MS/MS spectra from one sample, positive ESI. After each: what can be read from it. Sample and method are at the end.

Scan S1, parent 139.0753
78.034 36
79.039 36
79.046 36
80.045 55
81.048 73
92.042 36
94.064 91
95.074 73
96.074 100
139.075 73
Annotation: By mass alone: 78.034 C5H4N+. The spectrum may be mixed. Retention 4.6 min.

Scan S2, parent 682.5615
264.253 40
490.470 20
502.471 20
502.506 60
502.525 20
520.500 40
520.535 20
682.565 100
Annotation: Best ion formula, uncertain: C40H76NO7+. Estimated probability 0.59. Retention 4.6 min.

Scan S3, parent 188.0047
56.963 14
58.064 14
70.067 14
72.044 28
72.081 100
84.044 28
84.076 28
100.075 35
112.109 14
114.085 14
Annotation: Unknown. The spectrum may be mixed. Retention 4.7 min.

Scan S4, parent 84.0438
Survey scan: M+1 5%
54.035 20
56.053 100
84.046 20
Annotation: Ion formula C4H6NO+; adduct and structure open. May be an in-source fragment. Much of the strong signal is not assigned to this ion. Retention 4.7 min.

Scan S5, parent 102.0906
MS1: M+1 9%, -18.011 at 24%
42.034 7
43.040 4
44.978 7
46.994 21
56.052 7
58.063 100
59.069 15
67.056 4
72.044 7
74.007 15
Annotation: Best ion formula, uncertain: C5H12NO+. This ion alone may not settle the call. Much of the strong signal is not assigned to this ion. Retention 4.7 min.

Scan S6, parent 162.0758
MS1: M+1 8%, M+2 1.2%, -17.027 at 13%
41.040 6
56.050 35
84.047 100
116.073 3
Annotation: Best ion formula, uncertain: C6H12NO4+. This ion alone may not settle the call. Much of the strong signal is not assigned to this ion. Retention 4.7 min.

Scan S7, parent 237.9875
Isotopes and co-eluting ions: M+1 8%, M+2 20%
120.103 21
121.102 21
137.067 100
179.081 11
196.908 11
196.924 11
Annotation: Likely inorganic or metal-containing ion. A better scan would help confirm this. Estimated probability 0.78. Retention 4.7 min.

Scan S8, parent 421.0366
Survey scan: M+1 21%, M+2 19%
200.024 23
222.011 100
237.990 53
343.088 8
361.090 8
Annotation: Formula candidates: C14H17N2O9S2+ 0.19; C22H13O7S+ 0.11. Retention 4.7 min.

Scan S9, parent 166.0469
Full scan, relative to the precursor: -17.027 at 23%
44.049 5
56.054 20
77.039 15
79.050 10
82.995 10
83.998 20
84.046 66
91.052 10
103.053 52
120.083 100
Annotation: Best ion formula, uncertain: C6H9NNaO3+. This ion alone may not settle the call. Retention 4.7 min.

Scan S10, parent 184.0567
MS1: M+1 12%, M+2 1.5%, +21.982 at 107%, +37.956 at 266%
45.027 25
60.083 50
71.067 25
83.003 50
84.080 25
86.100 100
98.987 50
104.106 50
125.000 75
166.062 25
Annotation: By mass alone: 84.080 C5H10N+. Often a marker: 84.080 (lysine or pipecolate immonium); isomers are possible. Retention 4.7 min.

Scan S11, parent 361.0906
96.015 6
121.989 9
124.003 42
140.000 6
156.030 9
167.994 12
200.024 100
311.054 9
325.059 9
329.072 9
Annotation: Formula candidates: C12H18N4O7P+ 0.09. Retention 4.7 min.

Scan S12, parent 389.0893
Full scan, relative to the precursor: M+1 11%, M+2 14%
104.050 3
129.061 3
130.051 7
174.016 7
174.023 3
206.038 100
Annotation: Formula candidates: C17H17N4O5S+ 0.09. Retention 4.7 min.

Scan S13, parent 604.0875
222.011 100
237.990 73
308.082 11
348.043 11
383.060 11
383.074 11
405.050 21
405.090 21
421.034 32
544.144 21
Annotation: Formula candidates: C28H23NNaO11S+ 0.11. Retention 4.7 min.

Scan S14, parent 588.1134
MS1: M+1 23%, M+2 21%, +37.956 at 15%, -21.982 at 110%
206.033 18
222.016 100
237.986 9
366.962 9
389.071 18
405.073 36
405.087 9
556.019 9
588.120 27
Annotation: Formula candidates: C25H27NNaO12S+ 0.12. Retention 4.7 min.

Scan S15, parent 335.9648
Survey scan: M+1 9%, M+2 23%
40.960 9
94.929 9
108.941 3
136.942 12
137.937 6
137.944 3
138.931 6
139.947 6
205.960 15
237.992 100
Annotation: Likely inorganic or metal-containing ion. Estimated probability 0.80. Retention 4.8 min.

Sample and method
Source: Homo sapiens
Acquired on: ABI Sciex 6600 TripleTOF
Sample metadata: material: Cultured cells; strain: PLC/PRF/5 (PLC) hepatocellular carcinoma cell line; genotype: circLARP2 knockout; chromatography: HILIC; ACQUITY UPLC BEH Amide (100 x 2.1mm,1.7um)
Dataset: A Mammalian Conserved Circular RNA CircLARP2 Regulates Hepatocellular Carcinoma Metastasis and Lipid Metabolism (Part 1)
